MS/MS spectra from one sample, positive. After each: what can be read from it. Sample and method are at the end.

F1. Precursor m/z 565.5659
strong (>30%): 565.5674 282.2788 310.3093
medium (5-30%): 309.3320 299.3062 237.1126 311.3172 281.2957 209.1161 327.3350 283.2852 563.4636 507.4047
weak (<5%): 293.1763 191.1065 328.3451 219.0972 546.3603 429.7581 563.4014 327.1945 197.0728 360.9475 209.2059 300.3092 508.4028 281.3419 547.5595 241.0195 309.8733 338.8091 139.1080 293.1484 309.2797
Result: [M+H]+ of C36H72N2O2; a weak lead is N-[2-(hexadecanoylamino)ethyl]octadecanamide, CCCCCCCCCCCCCCCCCC(=O)NCCNC(=O)CCCCCCCCCCCCCCC or something close to it. Observed at 7.4 min.
Possible structures for C36H72N2O2 [M+H]+ (probability): N-[2-(hexadecanoylamino)ethyl]octadecanamide, CCCCCCCCCCCCCCCCCC(=O)NCCNC(=O)CCCCCCCCCCCCCCC (69%); not listed (31%)
Fragment ions: m/z 281.2957 C18H37N2+; m/z 282.2788 C18H36NO+; m/z 299.3062 C18H39N2O+; m/z 310.3093 C20H40NO+; m/z 327.3350 C20H43N2O+; m/z 565.5674 precursor

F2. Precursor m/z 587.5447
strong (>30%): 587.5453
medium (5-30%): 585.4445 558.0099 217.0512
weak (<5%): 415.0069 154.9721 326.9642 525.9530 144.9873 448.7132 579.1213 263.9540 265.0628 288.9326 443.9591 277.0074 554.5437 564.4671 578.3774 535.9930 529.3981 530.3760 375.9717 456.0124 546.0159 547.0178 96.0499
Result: Ion formula C36H72N2NaO2+; adduct and structure open. Another ion of the same compound would help confirm this. Observed at 7.4 min.

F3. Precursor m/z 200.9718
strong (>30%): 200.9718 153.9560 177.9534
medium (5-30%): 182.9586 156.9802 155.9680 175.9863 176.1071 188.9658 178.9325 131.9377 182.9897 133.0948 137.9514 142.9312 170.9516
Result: Reads as inorganic or metal-containing ion. A better scan would help confirm this. Observed at 7.4 min.

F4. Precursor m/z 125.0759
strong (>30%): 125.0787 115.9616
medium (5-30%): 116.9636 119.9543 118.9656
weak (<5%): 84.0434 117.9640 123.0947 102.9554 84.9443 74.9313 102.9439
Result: Reads as inorganic or metal-containing ion. A better scan would help confirm this. Observed at 7.5 min.

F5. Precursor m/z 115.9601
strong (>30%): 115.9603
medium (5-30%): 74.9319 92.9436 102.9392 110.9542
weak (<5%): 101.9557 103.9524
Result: Reads as inorganic or metal-containing ion. Observed at 7.5 min.

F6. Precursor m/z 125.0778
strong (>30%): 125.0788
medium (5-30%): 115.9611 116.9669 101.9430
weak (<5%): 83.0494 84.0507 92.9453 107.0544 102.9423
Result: Reads as inorganic or metal-containing ion. Observed at 7.5 min.

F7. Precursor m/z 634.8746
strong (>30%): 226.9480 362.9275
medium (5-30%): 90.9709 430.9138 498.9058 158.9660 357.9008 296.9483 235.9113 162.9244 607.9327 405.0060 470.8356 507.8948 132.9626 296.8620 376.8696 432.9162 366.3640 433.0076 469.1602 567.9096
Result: Reads as inorganic or metal-containing ion. Observed at 7.5 min.

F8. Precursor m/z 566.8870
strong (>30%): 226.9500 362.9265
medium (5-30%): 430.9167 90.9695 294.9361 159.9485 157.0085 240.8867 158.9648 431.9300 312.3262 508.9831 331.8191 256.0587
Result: Reads as inorganic or metal-containing ion. Observed at 7.5 min.

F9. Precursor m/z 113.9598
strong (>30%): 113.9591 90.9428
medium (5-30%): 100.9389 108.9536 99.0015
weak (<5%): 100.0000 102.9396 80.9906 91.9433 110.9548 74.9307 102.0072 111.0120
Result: Reads as inorganic or metal-containing ion. A better scan would help confirm this. Observed at 7.5 min.

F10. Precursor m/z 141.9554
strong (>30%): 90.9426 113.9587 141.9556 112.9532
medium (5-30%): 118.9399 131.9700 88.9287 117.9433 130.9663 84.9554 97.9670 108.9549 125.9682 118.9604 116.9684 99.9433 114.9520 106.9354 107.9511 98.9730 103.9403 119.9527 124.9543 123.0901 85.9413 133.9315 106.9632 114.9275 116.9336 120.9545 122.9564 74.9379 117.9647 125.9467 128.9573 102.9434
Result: Reads as inorganic or metal-containing ion. A better scan would help confirm this. Observed at 7.5 min.

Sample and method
Mass spectrometer: maXis
Run type: blank
Dataset: DrugMetabolism
